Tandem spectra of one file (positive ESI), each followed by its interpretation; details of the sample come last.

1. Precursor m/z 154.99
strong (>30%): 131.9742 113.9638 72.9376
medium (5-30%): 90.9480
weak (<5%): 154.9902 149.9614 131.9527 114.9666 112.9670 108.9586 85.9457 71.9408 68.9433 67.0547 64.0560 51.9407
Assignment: Likely inorganic or metal-containing ion. (p = 0.80). Elutes at 412 s.

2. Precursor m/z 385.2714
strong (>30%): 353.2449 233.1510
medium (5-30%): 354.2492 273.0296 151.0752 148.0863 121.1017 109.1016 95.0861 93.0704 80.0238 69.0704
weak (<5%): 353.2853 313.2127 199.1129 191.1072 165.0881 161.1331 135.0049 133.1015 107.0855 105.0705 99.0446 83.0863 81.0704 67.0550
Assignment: Fragments with one fitting formula: 109.1016 C8H13+, 95.0861 C7H11+, 93.0704 C7H9+, 69.0704 C5H9+. Elutes at 412 s.

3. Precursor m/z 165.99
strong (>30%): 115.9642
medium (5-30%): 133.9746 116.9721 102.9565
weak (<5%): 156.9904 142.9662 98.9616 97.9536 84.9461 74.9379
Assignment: Likely inorganic or metal-containing ion. (p = 0.80). Elutes at 411 s.

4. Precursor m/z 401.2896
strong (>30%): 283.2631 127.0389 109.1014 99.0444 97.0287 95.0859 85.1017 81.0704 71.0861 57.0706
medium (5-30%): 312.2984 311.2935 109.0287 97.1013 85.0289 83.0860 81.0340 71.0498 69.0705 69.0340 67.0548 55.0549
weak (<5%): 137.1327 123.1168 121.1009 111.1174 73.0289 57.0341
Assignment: Fragments with one fitting formula: 127.0389 C6H7O3+, 109.1014 C8H13+, 109.0287 C6H5O2+, 99.0444 C5H7O2+, 97.1013 C7H13+, 97.0287 C5H5O2+, 95.0859 C7H11+, 85.1017 C6H13+, 85.0289 C4H5O2+, 83.0860 C6H11+, 81.0704 C6H9+, 81.0340 C5H5O+, 71.0861 C5H11+, 69.0340 C4H5O+. Elutes at 409 s.

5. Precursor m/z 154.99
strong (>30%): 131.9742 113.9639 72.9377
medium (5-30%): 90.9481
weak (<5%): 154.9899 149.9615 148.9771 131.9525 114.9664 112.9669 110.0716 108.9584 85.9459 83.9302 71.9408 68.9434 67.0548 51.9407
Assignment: Likely inorganic or metal-containing ion. (p = 0.80). Elutes at 409 s.

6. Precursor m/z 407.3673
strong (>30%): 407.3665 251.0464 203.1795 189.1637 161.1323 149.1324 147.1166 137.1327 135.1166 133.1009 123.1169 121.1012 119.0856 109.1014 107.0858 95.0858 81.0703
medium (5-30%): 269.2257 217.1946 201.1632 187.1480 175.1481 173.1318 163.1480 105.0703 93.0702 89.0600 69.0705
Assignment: Fragments with one fitting formula: 163.1480 C12H19+, 161.1323 C12H17+, 149.1324 C11H17+, 147.1166 C11H15+, 137.1327 C10H17+, 123.1169 C9H15+, 119.0856 C9H11+, 109.1014 C8H13+, 107.0858 C8H11+, 105.0703 C8H9+, 95.0858 C7H11+, 93.0702 C7H9+, 89.0600 C4H9O2+, 81.0703 C6H9+. Elutes at 414 s.

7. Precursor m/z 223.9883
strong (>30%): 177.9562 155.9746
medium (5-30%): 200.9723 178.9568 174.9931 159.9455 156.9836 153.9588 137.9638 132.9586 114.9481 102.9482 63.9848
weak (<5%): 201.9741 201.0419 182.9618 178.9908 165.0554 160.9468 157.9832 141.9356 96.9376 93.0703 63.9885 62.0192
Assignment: Likely inorganic or metal-containing ion. (p = 0.80). Elutes at 410 s.

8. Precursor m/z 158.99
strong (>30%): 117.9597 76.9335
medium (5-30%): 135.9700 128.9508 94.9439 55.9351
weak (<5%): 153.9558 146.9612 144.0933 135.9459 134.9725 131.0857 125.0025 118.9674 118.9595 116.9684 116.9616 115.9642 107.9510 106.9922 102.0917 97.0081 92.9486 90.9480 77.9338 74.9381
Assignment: Likely inorganic or metal-containing ion. (p = 0.80). Elutes at 410 s.

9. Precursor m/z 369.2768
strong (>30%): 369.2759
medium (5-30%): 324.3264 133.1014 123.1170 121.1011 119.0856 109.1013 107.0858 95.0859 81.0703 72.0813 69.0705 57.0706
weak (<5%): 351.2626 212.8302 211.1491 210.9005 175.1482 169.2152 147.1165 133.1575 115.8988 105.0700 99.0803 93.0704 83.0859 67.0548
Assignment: Fragments with one fitting formula: 147.1165 C11H15+, 123.1170 C9H15+, 119.0856 C9H11+, 109.1013 C8H13+, 107.0858 C8H11+, 105.0700 C8H9+, 99.0803 C6H11O+, 95.0859 C7H11+, 93.0704 C7H9+, 83.0859 C6H11+, 81.0703 C6H9+, 72.0813 C4H10N+, 67.0548 C5H7+. Elutes at 411 s.

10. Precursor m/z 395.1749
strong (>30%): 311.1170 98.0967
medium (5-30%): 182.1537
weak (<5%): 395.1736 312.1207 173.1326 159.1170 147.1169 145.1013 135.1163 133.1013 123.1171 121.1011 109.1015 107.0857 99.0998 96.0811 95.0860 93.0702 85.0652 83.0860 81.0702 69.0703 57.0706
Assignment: Fragments with one fitting formula: 98.0967 C6H12N+. Elutes at 412 s.

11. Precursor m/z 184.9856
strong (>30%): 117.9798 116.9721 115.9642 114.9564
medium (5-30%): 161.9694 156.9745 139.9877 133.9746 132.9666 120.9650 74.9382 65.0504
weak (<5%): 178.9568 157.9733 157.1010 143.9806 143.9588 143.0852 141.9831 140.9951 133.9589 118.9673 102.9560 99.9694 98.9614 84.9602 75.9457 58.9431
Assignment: Likely inorganic or metal-containing ion. (p = 0.80). Elutes at 409 s.

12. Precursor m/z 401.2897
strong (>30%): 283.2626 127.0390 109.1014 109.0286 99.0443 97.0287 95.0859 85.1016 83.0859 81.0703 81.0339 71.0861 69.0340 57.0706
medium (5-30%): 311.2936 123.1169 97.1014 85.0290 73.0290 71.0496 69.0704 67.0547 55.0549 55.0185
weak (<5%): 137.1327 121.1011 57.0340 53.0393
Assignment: Fragments with one fitting formula: 127.0390 C6H7O3+, 123.1169 C9H15+, 109.1014 C8H13+, 109.0286 C6H5O2+, 99.0443 C5H7O2+, 97.1014 C7H13+, 97.0287 C5H5O2+, 95.0859 C7H11+, 85.1016 C6H13+, 85.0290 C4H5O2+, 83.0859 C6H11+, 81.0703 C6H9+, 81.0339 C5H5O+, 73.0290 C3H5O2+, 71.0861 C5H11+, 71.0496 C4H7O+, 69.0704 C5H9+, 69.0340 C4H5O+, 67.0547 C5H7+. Elutes at 412 s.

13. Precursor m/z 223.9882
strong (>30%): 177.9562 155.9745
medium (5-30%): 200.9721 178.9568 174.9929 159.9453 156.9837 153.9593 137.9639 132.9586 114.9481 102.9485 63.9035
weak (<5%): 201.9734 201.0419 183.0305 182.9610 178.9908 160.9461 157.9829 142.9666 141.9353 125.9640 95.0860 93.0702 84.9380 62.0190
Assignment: Likely inorganic or metal-containing ion. (p = 0.80). Elutes at 414 s.

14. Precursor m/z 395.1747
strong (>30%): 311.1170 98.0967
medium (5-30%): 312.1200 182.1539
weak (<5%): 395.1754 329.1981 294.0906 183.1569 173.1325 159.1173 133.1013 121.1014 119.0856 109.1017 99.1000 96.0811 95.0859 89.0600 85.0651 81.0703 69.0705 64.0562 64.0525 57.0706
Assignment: Fragments with one fitting formula: 98.0967 C6H12N+. Elutes at 408 s.

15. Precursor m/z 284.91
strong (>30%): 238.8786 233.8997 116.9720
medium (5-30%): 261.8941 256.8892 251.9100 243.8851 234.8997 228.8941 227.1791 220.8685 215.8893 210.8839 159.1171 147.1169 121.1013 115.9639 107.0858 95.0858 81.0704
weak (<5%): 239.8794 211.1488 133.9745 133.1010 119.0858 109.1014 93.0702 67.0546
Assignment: Likely inorganic or metal-containing ion. (p = 0.80). Elutes at 411 s.

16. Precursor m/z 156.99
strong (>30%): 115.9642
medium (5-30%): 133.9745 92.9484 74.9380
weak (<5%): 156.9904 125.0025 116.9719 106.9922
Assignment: Likely inorganic or metal-containing ion. (p = 0.80). Elutes at 409 s.

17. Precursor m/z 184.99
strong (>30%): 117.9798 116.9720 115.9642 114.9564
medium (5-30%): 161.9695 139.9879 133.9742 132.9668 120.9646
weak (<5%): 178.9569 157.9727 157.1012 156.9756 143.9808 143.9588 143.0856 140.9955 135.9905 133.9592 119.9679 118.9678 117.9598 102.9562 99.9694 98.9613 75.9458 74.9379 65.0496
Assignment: Likely inorganic or metal-containing ion. (p = 0.80). Elutes at 413 s.

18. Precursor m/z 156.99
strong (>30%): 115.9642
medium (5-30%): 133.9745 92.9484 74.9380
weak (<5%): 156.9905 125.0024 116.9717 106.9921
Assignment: Likely inorganic or metal-containing ion. (p = 0.80). Elutes at 413 s.

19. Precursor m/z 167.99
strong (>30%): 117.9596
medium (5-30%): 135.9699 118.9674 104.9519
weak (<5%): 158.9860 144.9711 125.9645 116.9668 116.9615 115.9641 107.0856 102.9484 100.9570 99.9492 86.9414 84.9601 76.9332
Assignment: Likely inorganic or metal-containing ion. (p = 0.80). Elutes at 412 s.

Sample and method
Organism: Euphorbiaceae
Acquired on: Q-Exactive Plus
Preparation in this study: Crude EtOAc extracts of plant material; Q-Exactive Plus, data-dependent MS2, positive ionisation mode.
Material: plant crude extract
Extract: ethyl acetate
Method: Q-Exactive Plus, ddMS2, positive mode
Setting: New Caledonia
Data set: New Caledonian Euphorbiaceae part1
Repository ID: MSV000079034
